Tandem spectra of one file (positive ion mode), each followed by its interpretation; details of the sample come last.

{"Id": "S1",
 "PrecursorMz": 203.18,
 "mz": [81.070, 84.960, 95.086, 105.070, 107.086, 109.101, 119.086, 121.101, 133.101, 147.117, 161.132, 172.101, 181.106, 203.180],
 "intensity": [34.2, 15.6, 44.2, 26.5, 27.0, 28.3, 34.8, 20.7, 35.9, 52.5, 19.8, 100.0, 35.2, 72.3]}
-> Small ions: 161.132 C12H17+, 147.117 C11H15+, 119.086 C9H11+, 109.101 C8H13+, 107.086 C8H11+, 105.070 C8H9+, 95.086 C7H11+, 81.070 C6H9+. Eluted at 5.6 min.

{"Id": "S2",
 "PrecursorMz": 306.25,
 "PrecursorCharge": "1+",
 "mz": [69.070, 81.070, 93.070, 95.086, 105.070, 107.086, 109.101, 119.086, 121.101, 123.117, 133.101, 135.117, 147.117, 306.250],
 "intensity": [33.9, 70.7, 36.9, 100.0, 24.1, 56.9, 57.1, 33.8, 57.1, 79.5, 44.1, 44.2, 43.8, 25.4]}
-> Small ions: 109.101 C8H13+, 105.070 C8H9+, 95.086 C7H11+, 93.070 C7H9+, 81.070 C6H9+, 69.070 C5H9+. Eluted at 5.6 min.

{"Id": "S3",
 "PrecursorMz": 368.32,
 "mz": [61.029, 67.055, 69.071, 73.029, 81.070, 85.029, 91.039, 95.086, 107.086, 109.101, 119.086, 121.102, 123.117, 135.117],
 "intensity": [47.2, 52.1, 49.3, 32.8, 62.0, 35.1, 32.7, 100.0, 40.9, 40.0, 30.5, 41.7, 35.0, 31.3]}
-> Small ions: 119.086 C9H11+, 109.101 C8H13+, 107.086 C8H11+, 95.086 C7H11+, 91.039 C3H7O3+, 85.029 C4H5O2+, 81.070 C6H9+, 73.029 C3H5O2+, 69.071 C5H9+, 67.055 C5H7+. Eluted at 5.6 min.

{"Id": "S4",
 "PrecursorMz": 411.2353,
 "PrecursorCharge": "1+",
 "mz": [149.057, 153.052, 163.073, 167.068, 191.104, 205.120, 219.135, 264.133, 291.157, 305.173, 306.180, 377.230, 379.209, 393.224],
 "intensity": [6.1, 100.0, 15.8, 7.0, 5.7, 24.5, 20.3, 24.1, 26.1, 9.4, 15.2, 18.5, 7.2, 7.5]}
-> Unknown. Eluted at 5.6 min.

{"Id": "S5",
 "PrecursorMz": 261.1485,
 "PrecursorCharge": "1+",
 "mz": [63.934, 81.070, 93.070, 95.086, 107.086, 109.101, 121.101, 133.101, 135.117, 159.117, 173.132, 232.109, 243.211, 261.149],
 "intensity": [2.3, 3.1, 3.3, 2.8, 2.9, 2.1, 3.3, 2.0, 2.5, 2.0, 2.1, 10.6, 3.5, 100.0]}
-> Small ions: 173.132 C13H17+, 159.117 C12H15+, 109.101 C8H13+, 107.086 C8H11+, 95.086 C7H11+, 93.070 C7H9+, 81.070 C6H9+. Eluted at 5.7 min.

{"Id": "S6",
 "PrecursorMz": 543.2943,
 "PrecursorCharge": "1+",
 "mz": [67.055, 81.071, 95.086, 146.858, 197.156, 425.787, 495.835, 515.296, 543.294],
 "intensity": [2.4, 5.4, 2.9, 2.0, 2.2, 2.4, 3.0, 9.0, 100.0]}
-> Small ions: 95.086 C7H11+, 67.055 C5H7+. Eluted at 5.7 min.

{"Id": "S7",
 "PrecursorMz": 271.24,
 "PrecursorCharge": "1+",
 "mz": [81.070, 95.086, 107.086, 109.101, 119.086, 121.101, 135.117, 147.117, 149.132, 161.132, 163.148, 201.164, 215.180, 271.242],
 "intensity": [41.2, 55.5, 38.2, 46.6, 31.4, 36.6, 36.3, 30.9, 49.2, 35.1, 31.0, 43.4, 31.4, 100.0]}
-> Small ions: 163.148 C12H19+, 149.132 C11H17+, 109.101 C8H13+, 107.086 C8H11+, 95.086 C7H11+, 81.070 C6H9+. Eluted at 5.7 min.

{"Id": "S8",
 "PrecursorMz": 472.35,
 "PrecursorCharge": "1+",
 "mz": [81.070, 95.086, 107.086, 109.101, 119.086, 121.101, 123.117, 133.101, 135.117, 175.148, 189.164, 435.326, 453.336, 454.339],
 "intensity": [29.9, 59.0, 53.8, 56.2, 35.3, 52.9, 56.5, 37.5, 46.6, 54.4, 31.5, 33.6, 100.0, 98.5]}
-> Tentative composition C30H47O4+. What was isolated is the M+1 isotope of that ion. Eluted at 5.7 min.

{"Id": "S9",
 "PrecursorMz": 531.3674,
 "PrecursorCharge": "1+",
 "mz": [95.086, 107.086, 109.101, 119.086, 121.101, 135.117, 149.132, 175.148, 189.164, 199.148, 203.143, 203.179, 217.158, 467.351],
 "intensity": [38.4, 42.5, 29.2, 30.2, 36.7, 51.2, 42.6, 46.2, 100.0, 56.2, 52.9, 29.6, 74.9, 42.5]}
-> Small ions: 149.132 C11H17+, 119.086 C9H11+, 109.101 C8H13+, 107.086 C8H11+, 95.086 C7H11+. Eluted at 5.7 min.

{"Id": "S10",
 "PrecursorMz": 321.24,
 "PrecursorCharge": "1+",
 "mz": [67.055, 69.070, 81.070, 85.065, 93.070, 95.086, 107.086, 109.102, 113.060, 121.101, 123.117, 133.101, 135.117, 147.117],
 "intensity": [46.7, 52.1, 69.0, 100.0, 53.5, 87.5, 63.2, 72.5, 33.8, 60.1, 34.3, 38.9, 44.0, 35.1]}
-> Small ions: 113.060 C6H9O2+, 109.102 C8H13+, 107.086 C8H11+, 95.086 C7H11+, 93.070 C7H9+, 85.065 C5H9O+, 81.070 C6H9+, 69.070 C5H9+, 67.055 C5H7+. Eluted at 5.7 min.

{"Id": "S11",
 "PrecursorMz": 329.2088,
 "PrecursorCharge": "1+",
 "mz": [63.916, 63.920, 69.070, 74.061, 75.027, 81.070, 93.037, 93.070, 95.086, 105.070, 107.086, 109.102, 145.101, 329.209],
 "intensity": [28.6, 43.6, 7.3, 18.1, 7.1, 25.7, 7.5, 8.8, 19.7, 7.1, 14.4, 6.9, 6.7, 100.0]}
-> Small ions: 145.101 C11H13+, 109.102 C8H13+, 107.086 C8H11+, 105.070 C8H9+, 95.086 C7H11+, 93.070 C7H9+, 81.070 C6H9+, 74.061 C3H8NO+, 69.070 C5H9+. Eluted at 5.7 min.

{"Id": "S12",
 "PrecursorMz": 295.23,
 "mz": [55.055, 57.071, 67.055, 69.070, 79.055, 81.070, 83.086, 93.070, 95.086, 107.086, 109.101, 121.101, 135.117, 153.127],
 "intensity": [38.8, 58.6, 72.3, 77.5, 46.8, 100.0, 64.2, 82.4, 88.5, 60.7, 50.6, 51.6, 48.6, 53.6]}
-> Small ions: 95.086 C7H11+, 93.070 C7H9+, 83.086 C6H11+, 81.070 C6H9+, 79.055 C6H7+, 69.070 C5H9+, 67.055 C5H7+. Eluted at 5.7 min.

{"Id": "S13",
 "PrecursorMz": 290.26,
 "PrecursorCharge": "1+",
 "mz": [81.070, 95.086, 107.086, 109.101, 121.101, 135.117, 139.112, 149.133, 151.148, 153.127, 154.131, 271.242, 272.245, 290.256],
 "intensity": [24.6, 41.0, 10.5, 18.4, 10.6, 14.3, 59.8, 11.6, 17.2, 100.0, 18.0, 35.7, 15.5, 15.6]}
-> Small ions: 151.148 C11H19+, 149.133 C11H17+, 109.101 C8H13+, 107.086 C8H11+, 95.086 C7H11+, 81.070 C6H9+. Eluted at 5.8 min.

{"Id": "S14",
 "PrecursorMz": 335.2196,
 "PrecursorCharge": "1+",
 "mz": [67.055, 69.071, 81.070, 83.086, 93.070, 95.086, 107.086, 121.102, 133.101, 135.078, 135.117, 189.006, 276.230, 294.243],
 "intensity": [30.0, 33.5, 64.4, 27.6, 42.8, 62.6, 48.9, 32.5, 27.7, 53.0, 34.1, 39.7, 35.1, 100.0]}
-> Small ions: 107.086 C8H11+, 95.086 C7H11+, 93.070 C7H9+, 83.086 C6H11+, 81.070 C6H9+, 69.071 C5H9+, 67.055 C5H7+. Eluted at 5.8 min.

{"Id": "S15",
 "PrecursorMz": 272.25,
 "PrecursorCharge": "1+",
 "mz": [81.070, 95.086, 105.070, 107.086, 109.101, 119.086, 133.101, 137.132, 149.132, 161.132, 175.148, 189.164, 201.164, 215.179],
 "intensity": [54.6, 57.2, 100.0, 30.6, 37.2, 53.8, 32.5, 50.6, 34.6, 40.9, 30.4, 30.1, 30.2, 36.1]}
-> Not annotated. Eluted at 5.8 min.

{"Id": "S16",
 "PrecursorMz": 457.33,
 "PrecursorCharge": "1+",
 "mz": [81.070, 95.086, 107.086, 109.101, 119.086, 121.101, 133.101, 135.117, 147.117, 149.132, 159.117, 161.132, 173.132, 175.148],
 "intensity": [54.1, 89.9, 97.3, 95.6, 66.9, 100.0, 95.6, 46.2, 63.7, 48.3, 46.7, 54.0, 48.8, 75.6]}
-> Small ions: 173.132 C13H17+, 161.132 C12H17+, 159.117 C12H15+, 149.132 C11H17+, 147.117 C11H15+, 119.086 C9H11+, 109.101 C8H13+, 107.086 C8H11+, 95.086 C7H11+, 81.070 C6H9+. Eluted at 5.8 min.

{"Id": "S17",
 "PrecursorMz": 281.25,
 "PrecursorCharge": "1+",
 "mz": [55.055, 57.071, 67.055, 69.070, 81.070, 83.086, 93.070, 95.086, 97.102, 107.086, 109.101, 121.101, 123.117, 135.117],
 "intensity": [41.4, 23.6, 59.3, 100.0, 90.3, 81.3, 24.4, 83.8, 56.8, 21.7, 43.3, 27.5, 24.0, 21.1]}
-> Small ions: 81.070 C6H9+, 69.070 C5H9+, 67.055 C5H7+. Eluted at 5.8 min.

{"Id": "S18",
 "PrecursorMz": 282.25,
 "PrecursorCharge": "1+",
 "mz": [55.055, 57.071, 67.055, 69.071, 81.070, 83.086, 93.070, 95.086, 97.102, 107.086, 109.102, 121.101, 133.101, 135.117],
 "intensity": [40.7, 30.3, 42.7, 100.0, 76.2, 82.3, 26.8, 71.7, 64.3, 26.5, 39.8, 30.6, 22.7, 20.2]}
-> Small ions: 81.070 C6H9+. Eluted at 5.8 min.

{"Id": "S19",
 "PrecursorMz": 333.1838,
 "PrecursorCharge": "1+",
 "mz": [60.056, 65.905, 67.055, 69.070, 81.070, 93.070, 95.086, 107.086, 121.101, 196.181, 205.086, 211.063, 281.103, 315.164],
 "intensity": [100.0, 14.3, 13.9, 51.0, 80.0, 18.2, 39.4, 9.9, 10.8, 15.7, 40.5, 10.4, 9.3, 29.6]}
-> Small ions: 107.086 C8H11+, 95.086 C7H11+, 93.070 C7H9+, 81.070 C6H9+, 69.070 C5H9+, 67.055 C5H7+. Eluted at 5.8 min.

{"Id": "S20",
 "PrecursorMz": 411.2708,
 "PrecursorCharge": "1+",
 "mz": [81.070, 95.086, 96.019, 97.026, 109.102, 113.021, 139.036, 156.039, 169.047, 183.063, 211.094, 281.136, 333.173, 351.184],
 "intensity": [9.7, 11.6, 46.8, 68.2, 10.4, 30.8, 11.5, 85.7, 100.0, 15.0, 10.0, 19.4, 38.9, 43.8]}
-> Small ions: 109.102 C8H13+, 95.086 C7H11+, 81.070 C6H9+. Eluted at 5.8 min.

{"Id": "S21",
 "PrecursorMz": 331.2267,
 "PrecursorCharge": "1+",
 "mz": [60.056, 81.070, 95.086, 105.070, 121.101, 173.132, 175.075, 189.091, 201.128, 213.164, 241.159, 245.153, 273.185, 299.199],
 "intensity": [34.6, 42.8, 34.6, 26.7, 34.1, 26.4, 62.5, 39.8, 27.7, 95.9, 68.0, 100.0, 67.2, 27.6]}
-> Small ions: 105.070 C8H9+, 95.086 C7H11+, 81.070 C6H9+. Eluted at 5.9 min.

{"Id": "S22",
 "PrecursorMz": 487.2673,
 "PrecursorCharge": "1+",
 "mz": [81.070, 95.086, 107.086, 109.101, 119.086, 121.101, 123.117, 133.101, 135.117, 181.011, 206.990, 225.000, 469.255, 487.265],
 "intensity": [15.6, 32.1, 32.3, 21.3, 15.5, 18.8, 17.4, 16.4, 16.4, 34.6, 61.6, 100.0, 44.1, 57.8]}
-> Small ions: 119.086 C9H11+, 109.101 C8H13+, 107.086 C8H11+, 95.086 C7H11+, 81.070 C6H9+. Eluted at 5.9 min.

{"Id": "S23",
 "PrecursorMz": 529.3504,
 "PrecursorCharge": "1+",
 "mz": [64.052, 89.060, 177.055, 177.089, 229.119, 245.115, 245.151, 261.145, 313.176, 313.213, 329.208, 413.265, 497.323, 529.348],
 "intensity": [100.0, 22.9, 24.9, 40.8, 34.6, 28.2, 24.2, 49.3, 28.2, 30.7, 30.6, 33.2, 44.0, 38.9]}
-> Small ions: 89.060 C4H9O2+. Eluted at 5.9 min.

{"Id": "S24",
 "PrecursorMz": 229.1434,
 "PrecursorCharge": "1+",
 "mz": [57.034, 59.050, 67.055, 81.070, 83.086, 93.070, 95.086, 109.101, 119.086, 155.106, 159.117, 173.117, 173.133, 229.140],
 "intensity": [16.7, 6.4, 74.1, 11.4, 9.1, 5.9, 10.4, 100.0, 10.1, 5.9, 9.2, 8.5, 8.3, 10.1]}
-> Small ions: 173.117 C9H17O3+, 109.101 C8H13+, 95.086 C7H11+, 93.070 C7H9+, 83.086 C6H11+, 81.070 C6H9+, 67.055 C5H7+. Eluted at 5.9 min.

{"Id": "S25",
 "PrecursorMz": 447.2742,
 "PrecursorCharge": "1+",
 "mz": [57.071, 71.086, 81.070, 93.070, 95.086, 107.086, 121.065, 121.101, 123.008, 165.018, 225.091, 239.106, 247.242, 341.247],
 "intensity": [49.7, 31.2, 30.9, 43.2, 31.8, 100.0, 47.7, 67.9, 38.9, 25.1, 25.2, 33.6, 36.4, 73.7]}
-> Small ions: 121.065 C8H9O+, 107.086 C8H11+, 95.086 C7H11+, 93.070 C7H9+, 81.070 C6H9+, 71.086 C5H11+. Eluted at 5.9 min.

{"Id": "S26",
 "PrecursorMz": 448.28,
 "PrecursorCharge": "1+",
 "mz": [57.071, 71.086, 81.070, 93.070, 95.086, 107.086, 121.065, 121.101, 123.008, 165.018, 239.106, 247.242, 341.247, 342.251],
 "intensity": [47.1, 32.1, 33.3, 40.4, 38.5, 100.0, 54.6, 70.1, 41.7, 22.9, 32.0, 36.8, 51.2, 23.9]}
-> Small ions: 121.065 C8H9O+, 107.086 C8H11+, 95.086 C7H11+, 93.070 C7H9+, 81.070 C6H9+, 71.086 C5H11+. Eluted at 5.9 min.

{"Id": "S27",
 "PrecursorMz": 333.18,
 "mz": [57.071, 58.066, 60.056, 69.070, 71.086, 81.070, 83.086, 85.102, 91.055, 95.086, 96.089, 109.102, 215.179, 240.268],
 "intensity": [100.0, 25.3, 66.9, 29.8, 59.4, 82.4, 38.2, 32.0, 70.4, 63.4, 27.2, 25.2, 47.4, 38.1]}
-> Small ions: 109.102 C8H13+, 95.086 C7H11+, 91.055 C7H7+, 85.102 C6H13+, 83.086 C6H11+, 81.070 C6H9+, 71.086 C5H11+, 69.070 C5H9+, 58.066 C3H8N+. Eluted at 6.0 min.

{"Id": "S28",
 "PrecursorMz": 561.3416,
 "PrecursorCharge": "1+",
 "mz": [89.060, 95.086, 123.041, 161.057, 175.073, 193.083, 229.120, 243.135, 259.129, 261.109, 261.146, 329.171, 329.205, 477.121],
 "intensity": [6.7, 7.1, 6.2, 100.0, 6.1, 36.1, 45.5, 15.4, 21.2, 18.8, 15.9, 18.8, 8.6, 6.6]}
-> Small ions: 95.086 C7H11+, 89.060 C4H9O2+. Eluted at 6.0 min.

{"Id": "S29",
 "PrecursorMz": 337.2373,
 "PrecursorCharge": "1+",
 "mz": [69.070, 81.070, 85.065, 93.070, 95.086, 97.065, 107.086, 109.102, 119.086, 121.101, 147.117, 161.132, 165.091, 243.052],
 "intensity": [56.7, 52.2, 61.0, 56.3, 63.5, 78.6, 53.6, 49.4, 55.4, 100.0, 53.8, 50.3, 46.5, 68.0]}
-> Small ions: 161.132 C12H17+, 147.117 C11H15+, 119.086 C9H11+, 109.102 C8H13+, 107.086 C8H11+, 97.065 C6H9O+, 95.086 C7H11+, 93.070 C7H9+, 85.065 C5H9O+, 81.070 C6H9+, 69.070 C5H9+. Eluted at 6.0 min.

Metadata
Species: Euphorbiaceae
Mass spectrometer: Q-Exactive Plus
Study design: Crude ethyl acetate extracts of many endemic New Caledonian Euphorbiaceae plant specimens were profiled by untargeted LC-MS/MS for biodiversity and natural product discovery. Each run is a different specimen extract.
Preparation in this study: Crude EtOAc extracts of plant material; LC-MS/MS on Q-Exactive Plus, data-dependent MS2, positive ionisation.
Material: plant crude extract
Extract: ethyl acetate
Setting: New Caledonia
Method: Q-Exactive Plus, ddMS2, positive mode
Study: New Caledonian Euphorbiaceae part2
MassIVE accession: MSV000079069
